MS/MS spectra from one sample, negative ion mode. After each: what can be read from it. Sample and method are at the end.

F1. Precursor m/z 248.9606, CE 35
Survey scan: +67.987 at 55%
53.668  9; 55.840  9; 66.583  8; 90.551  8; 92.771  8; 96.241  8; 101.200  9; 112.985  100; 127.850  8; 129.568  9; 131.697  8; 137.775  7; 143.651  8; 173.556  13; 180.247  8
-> Reads as inorganic or metal-containing ion. A better scan would help confirm this. Elutes at 4.7 min.

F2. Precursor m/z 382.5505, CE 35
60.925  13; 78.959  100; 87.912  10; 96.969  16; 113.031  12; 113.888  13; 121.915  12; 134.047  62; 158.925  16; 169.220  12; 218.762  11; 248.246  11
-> Reads as inorganic or metal-containing ion. Elutes at 4.7 min.

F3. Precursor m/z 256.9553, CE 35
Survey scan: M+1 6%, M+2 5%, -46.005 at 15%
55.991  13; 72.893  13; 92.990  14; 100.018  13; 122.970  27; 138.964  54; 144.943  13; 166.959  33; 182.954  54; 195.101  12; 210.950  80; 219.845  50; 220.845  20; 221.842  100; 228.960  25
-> Reads as inorganic or metal-containing ion. Elutes at 4.7 min.

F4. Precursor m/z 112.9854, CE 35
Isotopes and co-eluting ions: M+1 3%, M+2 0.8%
68.995  100 <CF3->; 84.990  3
-> [M-H]- of C2HF3O2; best candidate, uncertain: Trifluoroacetic acid, O=C(O)C(F)(F)F. Class: Carboxylic acids and derivatives. Elutes at 4.7 min.
Chance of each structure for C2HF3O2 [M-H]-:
  Trifluoroacetic acid, O=C(O)C(F)(F)F, p=58%
  other, p=42%

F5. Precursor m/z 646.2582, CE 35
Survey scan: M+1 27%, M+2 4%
60.084  13; 61.988  11; 72.064  11; 72.888  12; 128.035  87 <C5H6NO3->; 128.071  20 <C6H10NO2->; 145.097  11 <C6H13N2O2->; 148.874  10; 189.087  38 <C7H13N2O4->; 217.883  12; 300.120  25 <C12H18N3O6->; 345.130  13 <C14H21N2O8->; 418.733  11; 451.385  13; 475.902  12; 646.258  100 <C26H40N5O14- precursor>
-> Best ion formula, uncertain: C26H40N5O14-. Class: Carboxylic acids and derivatives. Elutes at 4.8 min.

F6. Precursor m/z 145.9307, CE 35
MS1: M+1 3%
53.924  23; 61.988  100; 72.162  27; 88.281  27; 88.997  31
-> Reads as inorganic or metal-containing ion. A better scan would help confirm this. Elutes at 4.8 min.

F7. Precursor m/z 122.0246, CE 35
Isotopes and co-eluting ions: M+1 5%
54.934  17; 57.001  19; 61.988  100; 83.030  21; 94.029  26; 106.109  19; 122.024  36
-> Ion formula C6H4NO2-; adduct and structure open. A better scan would help confirm this. Some main peaks are unassigned, so the spectrum may be mixed. Elutes at 4.8 min.

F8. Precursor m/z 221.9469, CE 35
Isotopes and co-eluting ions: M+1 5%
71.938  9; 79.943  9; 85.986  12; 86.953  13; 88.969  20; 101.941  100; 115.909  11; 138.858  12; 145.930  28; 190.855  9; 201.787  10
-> Reads as inorganic or metal-containing ion. Elutes at 4.8 min.

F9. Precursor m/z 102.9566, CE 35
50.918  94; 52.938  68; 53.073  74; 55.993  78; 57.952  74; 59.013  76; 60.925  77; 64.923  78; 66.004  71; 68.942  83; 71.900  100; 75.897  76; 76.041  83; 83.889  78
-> Reads as inorganic or metal-containing ion. Elutes at 4.8 min.

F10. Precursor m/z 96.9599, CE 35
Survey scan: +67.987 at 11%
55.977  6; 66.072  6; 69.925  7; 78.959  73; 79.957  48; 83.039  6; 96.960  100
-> Reads as inorganic or metal-containing ion. A better scan would help confirm this. Elutes at 4.8 min.

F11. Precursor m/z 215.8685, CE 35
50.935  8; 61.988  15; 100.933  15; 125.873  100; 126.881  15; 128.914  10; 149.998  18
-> Reads as inorganic or metal-containing ion. Elutes at 4.8 min.

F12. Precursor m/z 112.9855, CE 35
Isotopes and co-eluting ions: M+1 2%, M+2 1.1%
68.995  100 <CF3->; 84.990  4 <CF3O->
-> [M-H]- of C2HF3O2; best candidate, uncertain: Trifluoroacetic acid, O=C(O)C(F)(F)F. Elutes at 4.8 min.
Chance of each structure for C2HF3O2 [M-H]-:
  Trifluoroacetic acid, O=C(O)C(F)(F)F, p=51%
  other, p=49%

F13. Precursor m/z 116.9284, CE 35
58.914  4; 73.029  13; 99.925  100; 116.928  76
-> Reads as inorganic or metal-containing ion. A better scan would help confirm this. Elutes at 4.9 min.

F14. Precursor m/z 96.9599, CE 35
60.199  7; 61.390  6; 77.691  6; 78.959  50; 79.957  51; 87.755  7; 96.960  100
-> Reads as inorganic or metal-containing ion. A better scan would help confirm this. Elutes at 4.9 min.

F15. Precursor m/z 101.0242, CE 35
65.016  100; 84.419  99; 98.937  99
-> Best ion formula, uncertain: C4H5O3-. Possibly formed in the source. Some main peaks are unassigned, so the spectrum may be mixed. Elutes at 4.9 min.

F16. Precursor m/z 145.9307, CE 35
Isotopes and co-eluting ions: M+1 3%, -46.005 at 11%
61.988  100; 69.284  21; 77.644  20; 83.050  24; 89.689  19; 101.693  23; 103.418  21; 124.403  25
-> Reads as inorganic or metal-containing ion. A better scan would help confirm this. Elutes at 4.9 min.

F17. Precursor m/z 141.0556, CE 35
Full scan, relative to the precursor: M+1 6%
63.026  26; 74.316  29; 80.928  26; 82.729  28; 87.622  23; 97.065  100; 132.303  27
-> Likely formula C7H10O3 ([M-H]-, ion C7H9O3-). Some main peaks are unassigned, so the spectrum may be mixed. Elutes at 5.0 min.

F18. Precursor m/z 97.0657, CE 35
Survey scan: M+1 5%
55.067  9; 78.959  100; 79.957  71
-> Best ion formula, uncertain: C6H9O-. Possibly formed in the source. Some main peaks are unassigned, so the spectrum may be mixed. Elutes at 5.0 min.

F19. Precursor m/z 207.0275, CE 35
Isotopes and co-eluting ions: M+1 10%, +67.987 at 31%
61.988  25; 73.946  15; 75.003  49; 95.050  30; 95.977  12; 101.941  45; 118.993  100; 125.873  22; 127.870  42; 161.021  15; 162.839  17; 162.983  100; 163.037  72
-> Ion formula C8H8NaO5-; adduct and structure open. This ion alone may not settle the call. Some main peaks are unassigned, so the spectrum may be mixed. Elutes at 5.0 min.

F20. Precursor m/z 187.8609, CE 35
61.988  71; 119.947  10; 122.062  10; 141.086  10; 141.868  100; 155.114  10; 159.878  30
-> Reads as inorganic or metal-containing ion. A better scan would help confirm this. Elutes at 5.0 min.

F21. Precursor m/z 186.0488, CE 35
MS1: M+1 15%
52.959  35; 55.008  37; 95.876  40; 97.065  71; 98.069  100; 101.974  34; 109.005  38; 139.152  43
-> Best ion formula, uncertain: C8H9O5-. The selected precursor is its M+1 isotope peak. Elutes at 5.0 min.

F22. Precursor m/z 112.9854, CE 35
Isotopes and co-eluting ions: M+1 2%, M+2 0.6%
68.995  100 <CF3->; 84.990  4
-> [M-H]- of C2HF3O2, probably Trifluoroacetic acid, O=C(O)C(F)(F)F. Class: Carboxylic acids and derivatives. Elutes at 5.0 min.
Chance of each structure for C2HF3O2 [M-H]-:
  Trifluoroacetic acid, O=C(O)C(F)(F)F, p=81%
  other, p=19%

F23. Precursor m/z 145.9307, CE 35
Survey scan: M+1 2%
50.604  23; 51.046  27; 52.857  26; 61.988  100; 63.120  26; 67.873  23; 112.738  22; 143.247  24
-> Reads as inorganic or metal-containing ion. A better scan would help confirm this. Elutes at 5.0 min.

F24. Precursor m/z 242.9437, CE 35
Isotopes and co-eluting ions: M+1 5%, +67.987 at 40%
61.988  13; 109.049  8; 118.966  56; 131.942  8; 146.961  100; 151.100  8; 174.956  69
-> Reads as inorganic or metal-containing ion. A better scan would help confirm this. Elutes at 5.0 min.

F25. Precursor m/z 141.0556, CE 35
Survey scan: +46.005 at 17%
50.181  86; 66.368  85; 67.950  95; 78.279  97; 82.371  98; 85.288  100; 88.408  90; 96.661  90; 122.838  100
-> Best ion formula, uncertain: C7H9O3-. A better scan would help confirm this. Some main peaks are unassigned, so the spectrum may be mixed. Elutes at 5.0 min.

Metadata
Sample origin: Vibrio cholerae
MS platform: Thermo Fusion Orbitrap
Study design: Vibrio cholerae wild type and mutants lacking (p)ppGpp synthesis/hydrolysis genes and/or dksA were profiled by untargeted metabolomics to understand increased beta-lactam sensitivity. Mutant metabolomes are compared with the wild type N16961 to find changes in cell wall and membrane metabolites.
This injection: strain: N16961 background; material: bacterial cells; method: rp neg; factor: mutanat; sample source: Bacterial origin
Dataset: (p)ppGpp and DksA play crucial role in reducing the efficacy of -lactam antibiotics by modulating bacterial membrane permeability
